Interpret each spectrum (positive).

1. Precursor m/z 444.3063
199.0721:100[C6H16O5P+] 299.1599:69[C12H28O6P+ (C8H19NO lost)] 399.2481:41[C18H40O7P+ (C2H7N lost)] 101.0953:28[C6H13O+] 83.0853:19[C6H11+] 98.9838:6[H4O4P+] 315.1805:6 143.0092:5[C2H8O5P+] 101.0894:4 121.0644:4[C8H9O+] 437.2407:4 352.0477:4 155.9301:4 222.9132:4 198.9682:3 91.9119:3 258.9849:3 105.0328:3 102.0206:3
ID: Ion C20H47NO7P+, likely [M+NH4]+ of C20H43O7P; structure open. Confidence 0.83. RT = 10.4 min.
Possible structures for C20H43O7P [M+NH4]+ (probability): CCCCCCOCCOP(=O)(OCCOCCCC)OCCOCCCC (in silico), p=0.10; other, p=0.90

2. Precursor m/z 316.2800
106.0857:100[C4H12NO2+] 88.0753:51[C4H10NO+] 255.2304:21[C16H31O2+ (C2H7NO lost)] 316.2828:13[C18H38NO3+ precursor] 298.2722:3 95.0851:1
ID: Ion C18H38NO3+, likely [M+H]+ of C18H37NO3; structure open. Confidence 0.73. RT = 10.3 min.
Possible structures for C18H37NO3 [M+H]+ (probability): N,N-bis(2-hydroxyethyl)tetradecanamide, CCCCCCCCCCCCCC(=O)N(CCO)CCO, p=0.30; other, p=0.70

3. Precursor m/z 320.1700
172.1149:100[C9H18NS+ (C6H12O2S lost)] 116.0523:42[C5H10NS+] 246.0968:18[C11H20NOS2+ (C4H10O lost)] 302.1580:15 279.2309:4 228.0932:4 274.3234:4 187.0298:4 87.9356:3
ID: Best ion formula, uncertain: C15H30NO2S2+. Confidence 0.68. RT = 10.3 min.
Possible structures for C15H29NO2S2 [M+H]+ (probability): butyl 2-(dibutylcarbamothioylsulfanyl)acetate, CCCCOC(=O)CSC(=S)N(CCCC)CCCC, p=0.12; other, p=0.88

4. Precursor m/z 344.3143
88.0754:100[C4H10NO+] 283.2616:49[C18H35O2+ (C2H7NO lost)] 344.3142:38[C20H42NO3+ precursor] 106.0858:23[C4H12NO2+] 295.2248:6 277.2146:3 95.0851:2 81.0696:2 76.0390:1 109.1010:1 83.0854:1 85.1010:1
ID: [M+H]+ of C20H41NO3; a weak lead is N,N-bis(2-hydroxyethyl)hexadecanamide, CCCCCCCCCCCCCCCC(=O)N(CCO)CCO or something close to it. Likely class: Fatty Acyls. Confidence 0.64. RT = 10.6 min.
Possible structures for C20H41NO3 [M+H]+ (probability): N,N-bis(2-hydroxyethyl)hexadecanamide, CCCCCCCCCCCCCCCC(=O)N(CCO)CCO, p=0.64; 2-(2-hydroxyethylamino)ethyl hexadecanoate, CCCCCCCCCCCCCCCC(=O)OCCNCCO (in silico), p=0.04; other, p=0.32

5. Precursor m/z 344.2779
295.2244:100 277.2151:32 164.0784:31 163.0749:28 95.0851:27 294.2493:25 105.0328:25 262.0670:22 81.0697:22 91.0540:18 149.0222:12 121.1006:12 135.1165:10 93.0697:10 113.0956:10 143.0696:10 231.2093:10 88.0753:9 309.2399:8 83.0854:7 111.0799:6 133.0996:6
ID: Ion C19H38NO4+, likely [M+NH4]+ of C19H34O4; structure open. RT = 10.5 min

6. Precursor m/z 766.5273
89.0593:100[C4H9O2+] 133.0854:58[C6H13O3+] 247.2041:24[C17H27O+] 291.2305:23[C19H31O2+] 87.0436:20[C4H7O2+] 177.1112:17[C8H17O4+] 121.0643:10[C8H9O+] 85.1007:9[C6H13+] 147.0795:8[C10H11O+] 165.0905:7[C10H13O2+] 149.0953:7[C10H13O+] 556.5809:5 296.6890:4 159.1025:4
ID: [M+NH4]+ of C39H72O13; a weak lead is CCCCCCCCCc1ccc(OCCOCCOCCOCCOCCOCCOCCOCCOCCOCCOCCOCCO)cc1 or something close to it. Confidence 0.52. RT = 10.6 min.
Possible structures for C39H72O13 [M+NH4]+ (probability): CCCCCCCCCc1ccc(OCCOCCOCCOCCOCCOCCOCCOCCOCCOCCOCCOCCO)cc1, p=0.33; CCCCCCC(C)(C)c1ccc(OCCOCCOCCOCCOCCOCCOCCOCCOCCOCCOCCOCCO)cc1, p=0.04; other, p=0.63

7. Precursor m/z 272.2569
272.2570:100[C16H34NO2+ precursor] 255.2307:65[C16H31O2+ (NH3 lost)] 91.0540:42[C7H7+ (C9H27NO2 lost)] 152.9821:31 254.2472:30[C16H32NO+ (H2O lost)] 230.2461:15[C14H32NO+ (C2H2O lost)] 95.0849:14[C7H11+ (C9H23NO2 lost)] 85.1008:10[C6H13+ (C10H21NO2 lost)] 195.1366:10 255.1590:9 81.0699:9[C6H9+ (C10H25NO2 lost)] 123.1161:7[C9H15+ (C7H19NO2 lost)] 126.8536:7 175.0792:7 120.8889:6 184.8861:6 82.1134:5
ID: [M+H]+ of C16H33NO2; probably Myristoyl Ethanolamide, CCCCCCCCCCCCCC(=O)NCCO or a near isomer. Confidence 0.74. RT = 10.5 min.
Possible structures for C16H33NO2 [M+H]+ (probability): Myristoyl Ethanolamide, CCCCCCCCCCCCCC(=O)NCCO, p=0.38; other, p=0.62

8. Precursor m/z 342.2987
307.2614:100[C20H35O2+ (H2O + NH3 lost)] 301.1186:31 279.2309:12[C18H31O2+ (C2H9NO lost)] 95.0851:12[C7H11+] 172.1152:11 109.1004:10[C8H13+] 130.1586:10 307.2279:9 107.0848:9[C8H11+] 297.2006:7 156.1375:7[C9H18NO+ (C11H22O2 lost)] 175.0229:6 289.2493:6 81.0696:6[C6H9+] 88.0750:5
ID: Ion C20H40NO3+, likely [M+NH4]+ of C20H36O3; structure open. Confidence 0.84. RT = 10.5 min

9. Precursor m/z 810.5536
89.0594:100[C4H9O2+] 133.0854:91[C6H13O3+] 291.2300:33[C19H31O2+] 247.2039:32[C17H27O+] 85.1009:30[C6H13+] 87.0436:29[C4H7O2+] 177.1117:12[C8H17O4+] 131.0698:11[C6H11O3+] 149.0953:11[C10H13O+] 147.0797:10[C10H11O+] 454.2902:8 127.9347:6 115.0984:6 268.9079:5
ID: [M+NH4]+ of C41H76O14; a weak lead is CCCCCCCCCc1ccc(OCCOCCOCCOCCOCCOCCOCCOCCOCCOCCOCCOCCOCCO)cc1 or something close to it. Confidence 0.52. RT = 10.6 min.
Possible structures for C41H76O14 [M+NH4]+ (probability): CCCCCCCCCc1ccc(OCCOCCOCCOCCOCCOCCOCCOCCOCCOCCOCCOCCOCCO)cc1, p=0.23; CCCCCCC(C)(C)c1ccc(OCCOCCOCCOCCOCCOCCOCCOCCOCCOCCOCCOCCOCCO)cc1, p=0.05; CCC(C)CCC(CC)c1ccc(OCCOCCOCCOCCOCCOCCOCCOCCOCCOCCOCCOCCOCCO)cc1, p=0.05; CCCCCC(C)(CC)c1ccc(OCCOCCOCCOCCOCCOCCOCCOCCOCCOCCOCCOCCOCCO)cc1, p=0.03; other, p=0.64

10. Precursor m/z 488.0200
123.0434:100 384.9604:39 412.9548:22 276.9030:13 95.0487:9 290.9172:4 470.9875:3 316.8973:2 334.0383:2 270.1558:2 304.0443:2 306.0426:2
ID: Low-mass fragments fit 123.0434 C7H7O2+, 95.0487 C6H7O+. RT = 10.6 min

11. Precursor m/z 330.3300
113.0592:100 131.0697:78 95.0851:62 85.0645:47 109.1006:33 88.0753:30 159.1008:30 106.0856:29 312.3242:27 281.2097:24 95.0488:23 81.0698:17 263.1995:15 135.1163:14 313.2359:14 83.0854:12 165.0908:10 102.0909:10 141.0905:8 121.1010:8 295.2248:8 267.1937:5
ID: Low-mass fragments fit 121.1010 C9H13+, 113.0592 C6H9O2+, 109.1006 C8H13+, 106.0856 C4H12NO2+, 102.0909 C5H12NO+, 95.0851 C7H11+, 95.0488 C6H7O+, 88.0753 C4H10NO+, 85.0645 C5H9O+, 83.0854 C6H11+, 81.0698 C6H9+. RT = 10.4 min

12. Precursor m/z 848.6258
117.0905:100[C6H13O2+] 175.1322:36[C9H19O3+] 115.0754:33[C6H11O2+] 233.1735:10[C12H25O4+] 374.4207:6 295.9302:5 78.0243:5 99.0801:5[C6H11O+]
ID: Likely CC(O)COC(C)COC(C)COC(C)COC(C)COC(C)COC(C)COC(C)COC(C)COC(C)COC(C)COC(C)COC(C)COC(C)CO (C42H86O15, [M+NH4]+). Likely class: Organooxygen compounds. Confidence 0.77. RT = 10.3 min.
Possible structures for C42H86O15 [M+NH4]+ (probability): CC(O)COC(C)COC(C)COC(C)COC(C)COC(C)COC(C)COC(C)COC(C)COC(C)COC(C)COC(C)COC(C)COC(C)CO, p=0.77; other, p=0.23

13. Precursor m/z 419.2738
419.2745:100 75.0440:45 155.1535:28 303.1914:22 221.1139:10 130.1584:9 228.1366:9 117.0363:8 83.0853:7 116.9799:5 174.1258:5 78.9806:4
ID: Low-mass fragments fit 155.1535 C9H19N2+, 130.1584 C8H20N+, 83.0853 C6H11+, 75.0440 C3H7O2+. RT = 10.3 min

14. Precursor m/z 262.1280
172.1146:100[C9H18NS+ (C3H6OS lost)] 116.0523:52[C5H10NS+ (C7H14OS lost)] 262.1267:25[C12H24NOS2+ precursor]
ID: Best ion formula, uncertain: C12H24NOS2+. Confidence 0.68. RT = 10.4 min.
Possible structures for C12H23NOS2 [M+H]+ (probability): CCCCN(CCCC)C(=S)SCC(C)=O (in silico), p=0.14; other, p=0.86

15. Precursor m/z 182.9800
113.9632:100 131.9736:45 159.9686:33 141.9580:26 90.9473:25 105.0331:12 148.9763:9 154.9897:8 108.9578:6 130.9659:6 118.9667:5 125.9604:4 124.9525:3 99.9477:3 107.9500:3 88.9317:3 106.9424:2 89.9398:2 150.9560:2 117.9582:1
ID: Likely inorganic or metal-containing ion. Confidence 0.80. RT = 10.2 min

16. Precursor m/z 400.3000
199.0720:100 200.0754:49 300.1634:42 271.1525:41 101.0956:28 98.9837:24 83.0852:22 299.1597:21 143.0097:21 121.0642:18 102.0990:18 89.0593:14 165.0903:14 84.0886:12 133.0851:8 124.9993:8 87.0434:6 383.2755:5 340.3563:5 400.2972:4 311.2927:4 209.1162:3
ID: Low-mass fragments fit 133.0851 C6H13O3+, 121.0642 C8H9O+, 101.0956 C6H13O+, 89.0593 C4H9O2+, 87.0434 C4H7O2+, 83.0852 C6H11+. RT = 10.4 min

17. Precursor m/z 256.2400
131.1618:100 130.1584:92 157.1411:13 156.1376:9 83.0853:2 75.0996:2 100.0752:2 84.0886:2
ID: Not annotated. RT = 10.3 min

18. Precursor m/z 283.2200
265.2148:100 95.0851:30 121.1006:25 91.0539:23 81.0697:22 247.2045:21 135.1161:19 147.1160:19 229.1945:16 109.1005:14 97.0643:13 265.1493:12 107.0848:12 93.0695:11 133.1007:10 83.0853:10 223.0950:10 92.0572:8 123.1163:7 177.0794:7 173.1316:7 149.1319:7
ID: Low-mass fragments fit 149.1319 C11H17+, 135.1161 C10H15+, 123.1163 C9H15+, 121.1006 C9H13+, 109.1005 C8H13+, 107.0848 C8H11+, 95.0851 C7H11+, 93.0695 C7H9+, 83.0853 C6H11+, 81.0697 C6H9+. RT = 10.3 min

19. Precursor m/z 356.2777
227.1269:100[C12H19O4+ (C8H19N lost)] 203.0459:82 259.1082:77 165.0904:53[C10H13O2+ (C10H25NO2 lost)] 121.0643:49[C8H9O+] 89.0594:24 133.0851:16 315.1705:13 315.1331:10 320.2550:8 93.0696:7[C7H9+] 139.0748:6[C8H11O2+] 209.1158:3 95.0853:2 91.0537:2 95.0487:2 147.0794:2 127.0149:2 193.9117:2 81.0699:1 97.1008:1 85.1013:1
ID: [M+NH4]+ of C20H34O4; best candidate, uncertain: CC(C)(C)CC(C)(C)c1ccc(OCCOCCOCCO)cc1. Confidence 0.52. RT = 10.4 min.
Possible structures for C20H34O4 [M+NH4]+ (probability): CC(C)(C)CC(C)(C)c1ccc(OCCOCCOCCO)cc1, p=0.52; 2-[2-[2-(2,6-ditert-butylphenoxy)ethoxy]ethoxy]ethanol, CC(C)(C)c1cccc(C(C)(C)C)c1OCCOCCOCCO, p=0.07; other, p=0.41

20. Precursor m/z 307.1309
275.1053:100[C19H15O2+ (CH4O lost)] 247.1107:65[C18H15O+ (C2H4O2 lost)] 293.1154:35[C19H17O3+ (CH2 lost)] 219.1164:20[C17H15+ (C3H4O3 lost)] 307.1321:16[C20H19O3+ precursor] 232.0865:13[C17H12O+•] 229.1003:7[C18H13+ (C2H6O3 lost)] 204.0916:7 90.9762:3 247.0863:3 119.0855:3 222.1189:2 209.1156:2 233.0957:2 134.0955:2 193.1007:2 203.0842:2 149.0947:2 133.0375:2 85.8690:2 81.0699:2 133.1011:2
ID: Best ion formula, uncertain: C20H19O3+. Confidence 0.85. RT = 10.3 min

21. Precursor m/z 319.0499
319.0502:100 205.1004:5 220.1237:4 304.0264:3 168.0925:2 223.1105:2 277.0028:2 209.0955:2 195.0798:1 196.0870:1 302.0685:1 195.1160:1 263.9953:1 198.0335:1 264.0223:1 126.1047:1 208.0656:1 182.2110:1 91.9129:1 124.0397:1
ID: Probably not a sample metabolite as such: calcium adduct ion, CaC14H16N2O2Cl+. Confidence 0.53. RT = 10.2 min

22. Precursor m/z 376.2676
207.1734:100 189.1630:90[C14H21+ (C5H17NO6 lost)] 239.1996:38[C15H27O2+ (C4H11NO4 lost)] 109.1007:27[C8H13+] 123.1162:21[C9H15+] 133.1003:21[C10H13+] 95.0851:20[C7H11+] 81.0696:19[C6H9+] 299.2202:17[C17H31O4+ (C2H7NO2 lost)] 119.0851:16[C9H11+] 147.1161:13[C11H15+] 165.1630:10[C12H21+] 121.1007:9[C9H13+] 83.0853:9[C6H11+] 161.1316:9[C12H17+] 97.1009:8[C7H13+] 93.0696:7[C7H9+] 107.0851:7[C8H11+] 137.0955:7[C9H13O+] 91.0539:6[C7H7+] 151.1110:6[C10H15O+] 163.1471:6[C12H19+]
ID: Ion C19H38NO6+, likely [M+NH4]+ of C19H34O6; structure open. Likely class: Fatty Acyls. Confidence 0.99. RT = 10.6 min

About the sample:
Source given for the study: environmental samples
MS platform: Q Exactive
Study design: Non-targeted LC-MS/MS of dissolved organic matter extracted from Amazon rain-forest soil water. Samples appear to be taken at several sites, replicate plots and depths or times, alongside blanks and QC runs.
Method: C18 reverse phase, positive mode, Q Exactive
Setting: Amazon rain-forest soil
Material: soil dissolved organic matter
Extract: solid phase extraction (PPL), methanol
Project: Soil DOM
Keywords: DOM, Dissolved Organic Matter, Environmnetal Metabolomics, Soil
